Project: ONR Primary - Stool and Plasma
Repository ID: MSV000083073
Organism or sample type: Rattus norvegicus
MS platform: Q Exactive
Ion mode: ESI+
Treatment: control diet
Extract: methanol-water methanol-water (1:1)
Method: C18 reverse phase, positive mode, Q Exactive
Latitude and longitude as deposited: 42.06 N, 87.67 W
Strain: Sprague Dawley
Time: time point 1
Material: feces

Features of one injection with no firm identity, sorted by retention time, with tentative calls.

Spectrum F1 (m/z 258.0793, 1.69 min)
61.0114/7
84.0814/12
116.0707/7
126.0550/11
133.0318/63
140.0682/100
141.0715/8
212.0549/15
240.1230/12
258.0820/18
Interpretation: Tentative composition C11H16NO4S+. This spectrum alone may not be enough to confirm it. Much of the strong signal is not assigned to this ion.

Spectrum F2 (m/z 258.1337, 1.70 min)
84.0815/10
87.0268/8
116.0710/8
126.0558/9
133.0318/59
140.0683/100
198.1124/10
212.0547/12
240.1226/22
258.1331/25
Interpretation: Tentative composition C12H20NO5+. This spectrum alone may not be enough to confirm it. Much of the strong signal is not assigned to this ion.

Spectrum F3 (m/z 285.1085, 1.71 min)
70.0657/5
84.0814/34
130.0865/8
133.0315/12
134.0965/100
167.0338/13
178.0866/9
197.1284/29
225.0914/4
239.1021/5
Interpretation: Formula candidates: C12H17N2O6+ 0.77. If right, neutral C12H16N2O6, [M+H]+. Under C12H17N2O6+: assigned ions: 239.1021 C11H15N2O4+, 197.1284 C10H17N2O2+, 178.0866 C10H12NO2+, 167.0338 C8H7O4+, 134.0965 C9H12N+, 130.0865 C6H12NO2+, 84.0814 C5H10N+, 70.0657 C4H8N+.

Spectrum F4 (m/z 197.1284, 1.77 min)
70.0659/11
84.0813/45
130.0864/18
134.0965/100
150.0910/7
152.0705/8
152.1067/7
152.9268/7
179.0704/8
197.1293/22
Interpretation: Tentatively alpha-Amino-1H-pyrrole-1-hexanoic acid, NC(CCCCn1cccc1)C(=O)O (C10H16N2O2, [M+H]+). Confidence 0.69.
Possible structures for C10H16N2O2 [M+H]+ (probability): alpha-Amino-1H-pyrrole-1-hexanoic acid, NC(CCCCn1cccc1)C(=O)O 0.69; other 0.31
Peak assignments: 197.1293 C10H17N2O2+ precursor; 152.1067 C9H14NO+; 152.0705 C8H10NO2+; 150.0910 C9H12NO+; 134.0965 C9H12N+; 130.0864 C6H12NO2+; 84.0813 C5H10N+; 70.0659 C4H8N+

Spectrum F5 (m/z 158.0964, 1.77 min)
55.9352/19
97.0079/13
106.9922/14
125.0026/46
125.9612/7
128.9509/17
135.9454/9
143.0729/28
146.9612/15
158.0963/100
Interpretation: The ion is C11H12N+. May be an in-source fragment.

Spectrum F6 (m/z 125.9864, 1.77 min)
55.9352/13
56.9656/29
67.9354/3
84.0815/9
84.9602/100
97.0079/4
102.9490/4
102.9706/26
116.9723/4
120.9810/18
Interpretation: Probably not a sample metabolite as such: calcium adduct ion, CaC3H4NO2+. Confidence 0.65.

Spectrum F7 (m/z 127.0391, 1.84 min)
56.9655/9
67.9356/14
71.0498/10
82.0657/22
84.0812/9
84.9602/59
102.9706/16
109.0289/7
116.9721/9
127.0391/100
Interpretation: Neutral losses: H2O to 109.0289. Low-mass fragments fit 109.0289 C6H5O2+, 71.0498 C4H7O+.

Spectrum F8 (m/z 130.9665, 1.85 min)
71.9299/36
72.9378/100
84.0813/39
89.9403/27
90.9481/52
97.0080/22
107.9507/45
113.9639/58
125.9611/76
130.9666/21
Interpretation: Reads as inorganic or metal-containing ion. Confidence 0.80.
